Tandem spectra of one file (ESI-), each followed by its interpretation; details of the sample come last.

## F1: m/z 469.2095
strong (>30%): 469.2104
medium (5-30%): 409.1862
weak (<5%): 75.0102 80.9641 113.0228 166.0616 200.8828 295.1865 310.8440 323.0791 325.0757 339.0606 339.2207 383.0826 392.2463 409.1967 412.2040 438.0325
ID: Unassigned. RT 6.1 min. Collision energy 15.

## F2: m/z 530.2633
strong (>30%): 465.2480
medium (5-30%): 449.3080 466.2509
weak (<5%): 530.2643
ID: Tentative composition C26H42NO8S-. The selected precursor is its M+2 isotope peak. Estimated probability 0.57. RT 7.1 min. Collision energy 15.

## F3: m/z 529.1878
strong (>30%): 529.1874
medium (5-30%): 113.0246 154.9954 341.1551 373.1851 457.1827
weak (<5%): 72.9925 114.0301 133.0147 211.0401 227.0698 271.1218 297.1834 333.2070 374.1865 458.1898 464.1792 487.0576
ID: Composition C22H34NaO13-; not identified further. Another ion of the same compound would help confirm this. RT 6.2 min. Collision energy 15.

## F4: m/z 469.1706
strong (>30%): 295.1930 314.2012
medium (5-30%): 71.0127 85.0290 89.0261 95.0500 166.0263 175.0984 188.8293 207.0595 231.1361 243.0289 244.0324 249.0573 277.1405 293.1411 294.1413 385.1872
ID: Losses from the precursor: C6H8O6 to 293.1411. RT 4.3 min. Collision energy 15.

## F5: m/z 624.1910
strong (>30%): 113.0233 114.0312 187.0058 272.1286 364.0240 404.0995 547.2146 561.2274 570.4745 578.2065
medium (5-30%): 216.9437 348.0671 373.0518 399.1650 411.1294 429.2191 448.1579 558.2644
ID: Losses from the precursor: C6H8O6 to 448.1579. Candidate ion formulas, none certain: C32H36NO8P2- (score 0.13, explains 86%). RT 3.3 min. Collision energy 15.

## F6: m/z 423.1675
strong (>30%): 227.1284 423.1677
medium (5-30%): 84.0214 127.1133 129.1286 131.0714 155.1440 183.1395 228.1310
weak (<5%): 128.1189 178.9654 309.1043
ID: Unassigned. RT 7.5 min. Collision energy 15.

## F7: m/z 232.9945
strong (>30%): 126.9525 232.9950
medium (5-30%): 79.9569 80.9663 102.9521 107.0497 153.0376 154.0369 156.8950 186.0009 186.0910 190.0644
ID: Losses from the precursor: SO3 to 153.0376. Candidate ion formulas, none certain: C8H9O4S2- (score 0.88, explains 61%). The first would be C8H10O4S2 as [M-H]-. If C8H9O4S2-: fragment formulas: 153.0376 C8H9OS-, 126.9525 CH3O3S2-, 107.0497 C7H7O-, 80.9663 HO3S-. RT 3.9 min. Collision energy 15.

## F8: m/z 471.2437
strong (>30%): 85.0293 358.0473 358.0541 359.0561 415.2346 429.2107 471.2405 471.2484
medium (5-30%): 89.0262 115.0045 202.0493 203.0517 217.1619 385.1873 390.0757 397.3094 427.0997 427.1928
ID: Unknown. RT 2.6 min. Collision energy 15.

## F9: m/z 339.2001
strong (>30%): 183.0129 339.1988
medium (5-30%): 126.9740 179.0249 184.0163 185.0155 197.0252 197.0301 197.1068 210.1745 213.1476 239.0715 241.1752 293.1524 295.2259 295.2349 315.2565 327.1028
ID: Tentative composition C19H31O3S-. RT 8.5 min. Collision energy 15.

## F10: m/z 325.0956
strong (>30%): 80.9658 [HO3S-] 281.1045 [C11H21O6S- (CO2 lost)] 325.0993 [C12H21O8S- (precursor)]
medium (5-30%): 71.0125 [C3H3O2-] 82.9690 85.0289 [C4H5O2-] 96.9921 [C4HO3-] 112.9394 113.0223 143.8982 149.0607 [C9H9O2- (C3H12O6S lost)] 155.9886 174.0724 196.0421 207.1363 216.0397 247.0985 257.0374
ID: Ion C12H21O8S-, likely [M-H]- of C12H22O8S; structure open. This scan alone may not settle the call. Estimated probability 0.93. RT 3.0 min. Collision energy 15.

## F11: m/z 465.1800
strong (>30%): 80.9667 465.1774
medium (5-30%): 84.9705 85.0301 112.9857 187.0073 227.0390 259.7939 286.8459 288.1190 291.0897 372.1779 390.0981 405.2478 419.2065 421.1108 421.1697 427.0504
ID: No confident match or formula. RT 5.6 min. Collision energy 15.

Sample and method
Acquired on: Waters SYNAPT G2-S
